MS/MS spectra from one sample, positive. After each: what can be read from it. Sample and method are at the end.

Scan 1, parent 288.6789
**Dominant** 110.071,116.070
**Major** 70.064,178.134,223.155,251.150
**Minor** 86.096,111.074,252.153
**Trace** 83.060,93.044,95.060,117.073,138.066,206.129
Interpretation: Fragments with one fitting formula: 86.096 C5H12N+. Commonly read as 86.096 (leucine or isoleucine immonium), though other structures fit. Elutes at 4.4 min.

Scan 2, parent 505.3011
**Dominant** 229.155 [C11H21N2O3+]
**Major** 70.064 [C4H8N+]
**Minor** 86.096 [C5H12N+],136.076 [C8H10NO+],230.158
**Trace** 183.149,249.160 [C14H21N2O2+],277.156,505.301 [precursor]
Interpretation: Tentatively CCC(C)C(NC(=O)C1CCCN1C(=O)C(NC(=O)C(N)Cc1ccc(O)cc1)C(C)CC)C(=O)O or a related isomer (C26H40N4O6, [M+H]+). Elutes at 4.4 min.

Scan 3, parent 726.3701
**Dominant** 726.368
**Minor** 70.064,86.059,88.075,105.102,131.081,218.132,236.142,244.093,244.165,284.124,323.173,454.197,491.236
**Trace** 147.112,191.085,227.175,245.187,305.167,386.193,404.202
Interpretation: Fragments with one fitting formula: 147.112 C6H15N2O2+, 131.081 C5H11N2O2+, 105.102 C4H13N2O+, 88.075 C4H10NO+. Elutes at 4.4 min.

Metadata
Source: Burkholderia dolosa
MS platform: impact II
Treatment: untreated control
Extract: solid-phase extraction
Medium: LB
Strain: AU0158
Time: 24 h
Data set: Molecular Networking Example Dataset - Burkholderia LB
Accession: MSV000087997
